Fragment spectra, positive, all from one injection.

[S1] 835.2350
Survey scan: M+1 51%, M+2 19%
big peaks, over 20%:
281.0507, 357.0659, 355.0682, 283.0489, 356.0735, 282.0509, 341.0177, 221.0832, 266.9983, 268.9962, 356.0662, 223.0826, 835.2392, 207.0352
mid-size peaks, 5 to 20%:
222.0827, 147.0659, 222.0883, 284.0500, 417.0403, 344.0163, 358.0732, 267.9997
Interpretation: Small ions: 147.0659 C6H11O4+. tR 18.3 min. Collision energy 15.

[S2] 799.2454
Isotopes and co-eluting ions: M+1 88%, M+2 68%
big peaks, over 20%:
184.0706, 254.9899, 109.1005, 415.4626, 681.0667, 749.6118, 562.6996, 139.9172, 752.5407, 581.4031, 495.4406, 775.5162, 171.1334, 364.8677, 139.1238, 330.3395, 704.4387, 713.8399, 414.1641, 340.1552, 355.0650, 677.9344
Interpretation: No annotation. tR 18.3 min. Collision energy 15.

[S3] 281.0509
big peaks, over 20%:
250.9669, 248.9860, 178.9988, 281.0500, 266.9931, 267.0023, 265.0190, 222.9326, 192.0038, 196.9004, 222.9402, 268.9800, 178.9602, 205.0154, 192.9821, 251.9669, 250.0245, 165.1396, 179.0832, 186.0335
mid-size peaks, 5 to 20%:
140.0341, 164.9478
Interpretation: Neutral losses: C2H8NO4P to 140.0341. Small ions: 140.0341 C6H6NO3+. tR 18.4 min. Collision energy 15.

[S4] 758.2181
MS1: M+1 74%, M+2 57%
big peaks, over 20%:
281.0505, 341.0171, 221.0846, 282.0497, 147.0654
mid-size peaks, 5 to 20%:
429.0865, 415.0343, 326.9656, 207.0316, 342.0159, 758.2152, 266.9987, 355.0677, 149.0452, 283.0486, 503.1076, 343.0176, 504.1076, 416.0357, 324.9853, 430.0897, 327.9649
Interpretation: Small ions: 149.0452 C5H9O5+, 147.0654 C6H11O4+. tR 18.5 min. Collision energy 15.

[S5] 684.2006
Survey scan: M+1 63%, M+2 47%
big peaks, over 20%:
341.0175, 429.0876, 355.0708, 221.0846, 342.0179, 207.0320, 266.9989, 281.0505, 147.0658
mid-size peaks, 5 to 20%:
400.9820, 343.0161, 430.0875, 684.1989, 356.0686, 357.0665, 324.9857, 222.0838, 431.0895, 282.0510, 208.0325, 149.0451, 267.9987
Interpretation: Small ions: 149.0451 C5H9O5+, 147.0658 C6H11O4+. tR 18.6 min. Collision energy 15.

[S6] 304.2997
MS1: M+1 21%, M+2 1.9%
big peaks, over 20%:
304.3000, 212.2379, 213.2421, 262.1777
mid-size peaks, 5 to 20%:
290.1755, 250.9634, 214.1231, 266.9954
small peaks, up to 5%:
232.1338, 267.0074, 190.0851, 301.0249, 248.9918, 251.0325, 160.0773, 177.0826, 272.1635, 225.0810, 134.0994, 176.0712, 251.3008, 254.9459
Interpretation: Ion formula C21H38N+; adduct and structure open. This scan alone may not settle the call. tR 18.6 min. Collision energy 15.

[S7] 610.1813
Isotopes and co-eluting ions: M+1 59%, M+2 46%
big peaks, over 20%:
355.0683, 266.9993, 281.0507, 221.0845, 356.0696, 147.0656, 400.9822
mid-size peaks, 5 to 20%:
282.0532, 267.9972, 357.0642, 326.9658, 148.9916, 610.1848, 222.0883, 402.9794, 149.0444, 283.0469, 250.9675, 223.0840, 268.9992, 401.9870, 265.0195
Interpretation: Small ions: 149.0444 C5H9O5+, 147.0656 C6H11O4+. tR 18.6 min. Collision energy 15.

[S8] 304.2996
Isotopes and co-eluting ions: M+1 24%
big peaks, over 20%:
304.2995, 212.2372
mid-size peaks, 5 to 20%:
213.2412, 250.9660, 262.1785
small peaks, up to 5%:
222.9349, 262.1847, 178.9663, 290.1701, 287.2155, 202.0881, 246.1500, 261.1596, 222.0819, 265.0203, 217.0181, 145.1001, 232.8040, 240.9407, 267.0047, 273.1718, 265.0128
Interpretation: Tentatively Benzododecinium, CCCCCCCCCCCC[N+](C)(C)Cc1ccccc1 or a related isomer (C21H38N, [M]+). This scan alone may not settle the call. Estimated probability 0.52. tR 18.8 min. Collision energy 15.
Ranked candidates for C21H38N [M]+: Benzododecinium, CCCCCCCCCCCC[N+](C)(C)Cc1ccccc1, p=0.52; none of these, p=0.48
Assigned peaks: 304.2995 = C21H38N+ (precursor); 212.2372 = C14H30N+ (C7H8 lost)

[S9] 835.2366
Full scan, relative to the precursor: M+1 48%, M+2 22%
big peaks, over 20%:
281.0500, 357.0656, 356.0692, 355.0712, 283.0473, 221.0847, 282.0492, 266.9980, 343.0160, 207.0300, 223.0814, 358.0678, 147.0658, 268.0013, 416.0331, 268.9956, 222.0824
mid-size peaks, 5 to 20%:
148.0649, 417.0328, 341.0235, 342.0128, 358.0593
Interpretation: Small ions: 147.0658 C6H11O4+. tR 18.9 min. Collision energy 15.

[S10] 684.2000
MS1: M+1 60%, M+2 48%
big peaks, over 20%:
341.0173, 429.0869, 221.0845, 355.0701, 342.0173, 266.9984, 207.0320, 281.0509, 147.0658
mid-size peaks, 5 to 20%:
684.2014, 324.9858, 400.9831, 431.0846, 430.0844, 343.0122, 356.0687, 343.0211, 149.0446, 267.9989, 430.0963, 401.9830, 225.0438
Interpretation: Small ions: 149.0446 C5H9O5+, 147.0658 C6H11O4+. tR 19.1 min. Collision energy 15.

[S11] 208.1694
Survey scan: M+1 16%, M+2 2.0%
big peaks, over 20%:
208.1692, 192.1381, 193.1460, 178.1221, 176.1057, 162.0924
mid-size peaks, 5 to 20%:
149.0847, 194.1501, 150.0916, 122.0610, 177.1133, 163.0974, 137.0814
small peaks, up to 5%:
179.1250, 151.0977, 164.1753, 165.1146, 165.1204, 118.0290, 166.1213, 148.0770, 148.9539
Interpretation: Ion formula probably C13H22NO+. Estimated probability 0.57. tR 19.1 min. Collision energy 15.
Ranked candidates for C13H21NO [M+H]+: CC(C)(C)c1ccc(O)c(C(C)(C)C)n1 (in silico), p=0.13; none of these, p=0.87
Assigned peaks: 208.1692 = C13H22NO+ (precursor); 193.1460 = C12H19NO+•; 192.1381 = C12H18NO+ (CH4 lost); 178.1221 = C11H16NO+ (C2H6 lost); 150.0916 = C9H12NO+ (C4H10 lost); 122.0610 = C7H8NO+ (C6H14 lost)

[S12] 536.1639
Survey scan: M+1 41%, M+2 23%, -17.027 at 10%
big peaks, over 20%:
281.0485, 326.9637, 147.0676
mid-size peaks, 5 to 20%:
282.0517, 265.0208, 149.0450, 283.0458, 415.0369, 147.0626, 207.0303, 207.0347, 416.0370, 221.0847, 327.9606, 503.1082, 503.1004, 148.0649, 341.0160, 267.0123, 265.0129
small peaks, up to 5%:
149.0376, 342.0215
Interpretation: Likely siloxane background ion. Estimated probability 0.95. tR 19.2 min. Collision energy 15.

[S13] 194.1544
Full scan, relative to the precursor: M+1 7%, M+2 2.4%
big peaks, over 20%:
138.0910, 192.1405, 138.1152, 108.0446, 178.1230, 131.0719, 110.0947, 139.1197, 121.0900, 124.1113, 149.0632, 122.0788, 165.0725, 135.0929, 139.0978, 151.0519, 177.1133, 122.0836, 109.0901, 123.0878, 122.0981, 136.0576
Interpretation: Small ions: 139.0978 C6H11N4+, 108.0446 C6H6NO+. tR 19.2 min. Collision energy 15.

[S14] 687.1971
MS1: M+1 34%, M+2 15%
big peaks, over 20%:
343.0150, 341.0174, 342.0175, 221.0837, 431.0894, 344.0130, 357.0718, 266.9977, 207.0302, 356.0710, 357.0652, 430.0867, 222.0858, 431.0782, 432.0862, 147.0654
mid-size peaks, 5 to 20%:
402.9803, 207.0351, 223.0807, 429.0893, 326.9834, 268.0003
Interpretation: Small ions: 147.0654 C6H11O4+. tR 19.2 min. Collision energy 15.

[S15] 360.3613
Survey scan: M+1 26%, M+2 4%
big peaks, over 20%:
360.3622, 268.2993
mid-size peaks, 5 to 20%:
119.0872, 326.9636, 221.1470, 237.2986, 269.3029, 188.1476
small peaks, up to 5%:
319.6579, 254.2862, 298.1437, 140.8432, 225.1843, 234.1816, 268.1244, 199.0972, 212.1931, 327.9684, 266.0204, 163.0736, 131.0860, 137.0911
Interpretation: Ion formula C25H46N+; adduct and structure open. tR 19.2 min. Collision energy 15.

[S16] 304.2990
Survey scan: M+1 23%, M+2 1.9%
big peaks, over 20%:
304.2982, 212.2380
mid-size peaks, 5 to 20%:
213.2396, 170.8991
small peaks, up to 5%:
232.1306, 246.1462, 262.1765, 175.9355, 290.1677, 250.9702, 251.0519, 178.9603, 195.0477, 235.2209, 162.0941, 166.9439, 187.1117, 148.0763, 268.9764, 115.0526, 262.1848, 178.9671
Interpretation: Formula candidates: C21H38N+ 0.09. tR 19.4 min. Collision energy 15.

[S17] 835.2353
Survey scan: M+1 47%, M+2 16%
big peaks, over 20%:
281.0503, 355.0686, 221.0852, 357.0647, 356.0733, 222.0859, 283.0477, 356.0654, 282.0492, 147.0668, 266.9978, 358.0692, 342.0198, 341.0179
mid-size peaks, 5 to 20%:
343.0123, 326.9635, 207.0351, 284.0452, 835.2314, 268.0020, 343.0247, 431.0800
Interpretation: Small ions: 147.0668 C7H7N4+. tR 19.4 min. Collision energy 15.

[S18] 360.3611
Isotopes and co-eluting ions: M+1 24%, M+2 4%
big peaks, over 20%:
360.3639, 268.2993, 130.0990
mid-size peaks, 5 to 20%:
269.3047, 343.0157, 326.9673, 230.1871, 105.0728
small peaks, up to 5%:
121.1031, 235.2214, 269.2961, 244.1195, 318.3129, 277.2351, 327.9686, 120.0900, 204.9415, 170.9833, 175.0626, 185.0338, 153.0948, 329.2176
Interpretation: Ion formula C25H46N+; adduct and structure open. tR 19.5 min. Collision energy 15.

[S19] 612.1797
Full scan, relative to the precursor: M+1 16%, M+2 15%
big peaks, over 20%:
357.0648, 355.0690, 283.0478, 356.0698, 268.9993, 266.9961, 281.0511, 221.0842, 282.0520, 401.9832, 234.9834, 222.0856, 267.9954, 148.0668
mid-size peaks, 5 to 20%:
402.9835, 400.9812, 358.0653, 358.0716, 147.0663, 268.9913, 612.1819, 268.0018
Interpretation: Small ions: 147.0663 C7H7N4+. tR 19.5 min. Collision energy 15.

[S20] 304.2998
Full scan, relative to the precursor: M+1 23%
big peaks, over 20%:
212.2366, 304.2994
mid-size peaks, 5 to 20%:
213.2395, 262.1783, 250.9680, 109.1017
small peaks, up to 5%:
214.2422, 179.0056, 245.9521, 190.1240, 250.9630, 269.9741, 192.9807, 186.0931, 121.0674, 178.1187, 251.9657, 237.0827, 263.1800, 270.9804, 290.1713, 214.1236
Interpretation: Ion formula C21H38N+; adduct and structure open. This scan alone may not settle the call. tR 19.7 min. Collision energy 15.

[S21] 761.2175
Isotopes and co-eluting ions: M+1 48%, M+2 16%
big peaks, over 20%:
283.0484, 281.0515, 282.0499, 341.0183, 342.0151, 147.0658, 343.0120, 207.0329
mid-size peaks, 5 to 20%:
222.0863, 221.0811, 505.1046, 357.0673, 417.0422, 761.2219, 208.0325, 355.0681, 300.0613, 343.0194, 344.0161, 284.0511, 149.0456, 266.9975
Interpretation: Small ions: 149.0456 C6H5N4O+, 147.0658 C6H11O4+. tR 19.7 min. Collision energy 15.

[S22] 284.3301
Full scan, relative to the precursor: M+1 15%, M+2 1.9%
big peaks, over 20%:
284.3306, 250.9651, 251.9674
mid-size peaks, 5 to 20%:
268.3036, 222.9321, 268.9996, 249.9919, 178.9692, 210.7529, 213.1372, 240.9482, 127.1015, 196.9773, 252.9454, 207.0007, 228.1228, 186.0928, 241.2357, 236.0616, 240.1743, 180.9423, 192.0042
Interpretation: Ion formula probably C19H42N+. Some main peaks are unassigned, so the spectrum may be mixed. tR 19.7 min. Collision energy 15.

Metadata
Mass spectrometer: Waters SYNAPT G2-S
